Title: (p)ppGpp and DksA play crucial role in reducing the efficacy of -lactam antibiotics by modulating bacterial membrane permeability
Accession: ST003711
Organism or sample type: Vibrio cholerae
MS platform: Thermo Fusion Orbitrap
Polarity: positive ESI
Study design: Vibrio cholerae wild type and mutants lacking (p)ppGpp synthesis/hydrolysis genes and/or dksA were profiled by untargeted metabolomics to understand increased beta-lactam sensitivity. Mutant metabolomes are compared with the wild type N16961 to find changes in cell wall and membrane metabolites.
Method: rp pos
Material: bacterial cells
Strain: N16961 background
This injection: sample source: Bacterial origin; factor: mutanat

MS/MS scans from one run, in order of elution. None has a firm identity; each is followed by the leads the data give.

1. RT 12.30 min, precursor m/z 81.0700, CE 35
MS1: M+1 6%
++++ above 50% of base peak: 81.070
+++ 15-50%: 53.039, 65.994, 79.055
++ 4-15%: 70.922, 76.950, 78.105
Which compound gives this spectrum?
Ion formula C6H9+; adduct and structure open. A better scan would help confirm this.

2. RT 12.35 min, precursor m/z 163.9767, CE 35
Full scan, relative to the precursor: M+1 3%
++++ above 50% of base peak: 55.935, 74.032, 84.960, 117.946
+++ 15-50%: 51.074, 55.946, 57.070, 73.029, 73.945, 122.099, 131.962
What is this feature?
Probably not a sample metabolite as such: iron adduct ion, FeC3H8O4+. A better scan would help confirm this. Confidence 0.83.

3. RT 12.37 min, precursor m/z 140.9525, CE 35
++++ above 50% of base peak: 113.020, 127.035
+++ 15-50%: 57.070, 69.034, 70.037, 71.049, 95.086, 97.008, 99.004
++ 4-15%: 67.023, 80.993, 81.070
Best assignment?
Formula: undetermined. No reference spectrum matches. The spectrum may be mixed.

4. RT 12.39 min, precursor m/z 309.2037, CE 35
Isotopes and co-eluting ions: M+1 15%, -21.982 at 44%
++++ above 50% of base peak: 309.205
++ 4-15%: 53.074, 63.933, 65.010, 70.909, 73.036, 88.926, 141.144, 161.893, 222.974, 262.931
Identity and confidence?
Tentative composition C16H30NaO4+. A better scan would help confirm this.

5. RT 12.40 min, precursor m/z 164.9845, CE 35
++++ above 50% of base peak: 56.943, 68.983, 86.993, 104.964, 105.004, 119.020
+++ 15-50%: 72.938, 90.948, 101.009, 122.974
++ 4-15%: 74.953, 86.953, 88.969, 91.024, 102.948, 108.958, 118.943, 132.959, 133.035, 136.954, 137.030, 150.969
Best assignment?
Reads as inorganic or metal-containing ion. Confidence 0.80.

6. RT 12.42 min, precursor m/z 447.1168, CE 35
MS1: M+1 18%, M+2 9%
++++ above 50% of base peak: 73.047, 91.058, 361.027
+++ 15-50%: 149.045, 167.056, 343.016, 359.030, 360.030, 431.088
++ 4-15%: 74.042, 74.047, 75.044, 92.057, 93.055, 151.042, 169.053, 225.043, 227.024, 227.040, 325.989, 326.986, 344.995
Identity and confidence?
By mass alone: 149.045 C5H9O5+, 93.055 C3H9O3+, 75.044 C3H7O2+. Formula: undetermined. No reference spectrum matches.

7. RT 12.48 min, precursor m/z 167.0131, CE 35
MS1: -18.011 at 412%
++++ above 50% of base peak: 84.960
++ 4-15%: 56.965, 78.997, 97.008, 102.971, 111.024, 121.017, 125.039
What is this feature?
Probably not a sample metabolite as such: calcium adduct ion, CaC5H7N2O2+. Confidence 0.70.

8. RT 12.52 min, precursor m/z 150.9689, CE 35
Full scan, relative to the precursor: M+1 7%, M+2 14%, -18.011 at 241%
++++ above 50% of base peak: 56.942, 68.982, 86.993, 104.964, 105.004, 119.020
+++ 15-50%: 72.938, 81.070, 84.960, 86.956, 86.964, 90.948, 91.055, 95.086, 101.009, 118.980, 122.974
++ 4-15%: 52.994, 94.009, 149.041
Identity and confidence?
Neutral losses: CO to 122.974, CH2O2 to 104.964, C2H4O2 to 90.948. Formula: undetermined. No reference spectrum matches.

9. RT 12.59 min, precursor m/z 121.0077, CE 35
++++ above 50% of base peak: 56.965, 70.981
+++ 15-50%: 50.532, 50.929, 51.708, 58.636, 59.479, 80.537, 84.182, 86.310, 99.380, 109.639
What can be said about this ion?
Probably not a sample metabolite as such: calcium adduct ion, CaC4H5N2+. A better scan would help confirm this. Confidence 0.90. The spectrum may be mixed.

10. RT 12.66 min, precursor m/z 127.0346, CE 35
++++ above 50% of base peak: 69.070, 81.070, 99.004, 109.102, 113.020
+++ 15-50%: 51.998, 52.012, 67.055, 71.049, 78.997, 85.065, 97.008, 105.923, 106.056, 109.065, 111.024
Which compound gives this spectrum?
Neutral losses: C2H4 to 99.004. By mass alone: 67.055 C5H7+. Formula: undetermined. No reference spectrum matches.

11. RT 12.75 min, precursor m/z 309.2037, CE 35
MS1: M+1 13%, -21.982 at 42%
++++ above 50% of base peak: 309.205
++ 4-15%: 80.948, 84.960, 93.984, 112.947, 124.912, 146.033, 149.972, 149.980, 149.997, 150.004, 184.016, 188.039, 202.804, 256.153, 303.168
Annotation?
Tentative composition C16H30NaO4+. A better scan would help confirm this.

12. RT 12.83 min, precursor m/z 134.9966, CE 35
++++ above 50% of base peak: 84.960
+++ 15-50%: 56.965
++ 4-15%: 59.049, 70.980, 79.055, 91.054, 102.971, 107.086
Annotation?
Probably not a sample metabolite as such: calcium adduct ion, CaC2H7O4+. Confidence 0.78. The spectrum may be mixed.

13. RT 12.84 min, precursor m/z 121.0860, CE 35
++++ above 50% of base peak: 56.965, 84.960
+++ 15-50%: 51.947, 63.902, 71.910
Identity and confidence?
Tentative composition C5H13O3+. Much of the strong signal is not assigned to this ion. The spectrum may be mixed.

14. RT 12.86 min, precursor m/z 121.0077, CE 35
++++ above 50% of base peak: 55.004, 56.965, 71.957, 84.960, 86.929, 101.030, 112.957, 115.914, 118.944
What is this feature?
Reads as inorganic or metal-containing ion. Confidence 0.65. The spectrum may be mixed.

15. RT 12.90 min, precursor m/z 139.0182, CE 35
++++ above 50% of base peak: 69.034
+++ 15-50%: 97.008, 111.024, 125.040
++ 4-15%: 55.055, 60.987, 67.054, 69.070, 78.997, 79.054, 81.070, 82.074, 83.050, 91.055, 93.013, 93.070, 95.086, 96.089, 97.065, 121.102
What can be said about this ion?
Neutral losses: CO to 111.024. Formula: undetermined. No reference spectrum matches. The spectrum may be mixed.

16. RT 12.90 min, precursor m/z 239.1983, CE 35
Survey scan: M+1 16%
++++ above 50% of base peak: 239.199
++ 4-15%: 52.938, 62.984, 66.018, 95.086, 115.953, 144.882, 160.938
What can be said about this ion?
Tentative composition C13H28NaO2+. This ion alone may not settle the call.

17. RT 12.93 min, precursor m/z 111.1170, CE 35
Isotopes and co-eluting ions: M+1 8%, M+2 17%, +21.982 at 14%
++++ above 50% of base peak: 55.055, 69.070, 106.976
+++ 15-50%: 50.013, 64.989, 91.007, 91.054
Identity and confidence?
Ion formula C8H15+; adduct and structure open.

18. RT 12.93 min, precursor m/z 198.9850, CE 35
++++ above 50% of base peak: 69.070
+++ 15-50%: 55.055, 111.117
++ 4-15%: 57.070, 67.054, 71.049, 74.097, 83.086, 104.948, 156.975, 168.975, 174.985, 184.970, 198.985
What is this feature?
Formula: undetermined. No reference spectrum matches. The spectrum may be mixed.

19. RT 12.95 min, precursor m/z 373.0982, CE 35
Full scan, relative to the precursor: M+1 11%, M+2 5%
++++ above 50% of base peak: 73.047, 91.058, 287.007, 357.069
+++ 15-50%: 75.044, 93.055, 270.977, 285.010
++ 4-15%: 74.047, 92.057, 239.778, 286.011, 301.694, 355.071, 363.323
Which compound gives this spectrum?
Reads as siloxane background ion. Confidence 0.95.

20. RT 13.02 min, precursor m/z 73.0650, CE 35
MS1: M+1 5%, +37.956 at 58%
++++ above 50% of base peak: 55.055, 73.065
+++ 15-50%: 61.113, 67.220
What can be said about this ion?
Ion formula C4H9O+; adduct and structure open. A better scan would help confirm this. Confidence 0.97.
Ranked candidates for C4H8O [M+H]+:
  2-methylpropanal, CC(C)C=O (0.13)
  Butanone, CCC(C)=O (0.07)
  Butanal, CCCC=O (0.03)
  other (0.77)
Fragment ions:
  55.055: C4H7+ (loss of H2O)
  73.065: C4H9O+ precursor

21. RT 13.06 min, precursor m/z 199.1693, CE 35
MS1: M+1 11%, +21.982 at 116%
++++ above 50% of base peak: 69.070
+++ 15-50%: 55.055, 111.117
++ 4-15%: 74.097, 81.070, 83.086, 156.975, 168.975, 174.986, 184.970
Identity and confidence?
C12H23O2+; most likely C12H22O2 as [M+H]+. No structure assigned. Confidence 0.86.
Fragment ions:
  55.055: C4H7+ (loss of C8H16O2)
  69.070: C5H9+ (loss of C7H14O2)
  81.070: C6H9+ (loss of C6H14O2)
  83.086: C6H11+ (loss of C6H12O2)
  111.117: C8H15+ (loss of C4H8O2)

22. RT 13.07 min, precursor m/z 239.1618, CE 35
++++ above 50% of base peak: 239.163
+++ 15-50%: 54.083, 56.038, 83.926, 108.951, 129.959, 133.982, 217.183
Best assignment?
Reads as siloxane background ion. A better scan would help confirm this. Confidence 0.93. The spectrum may be mixed.
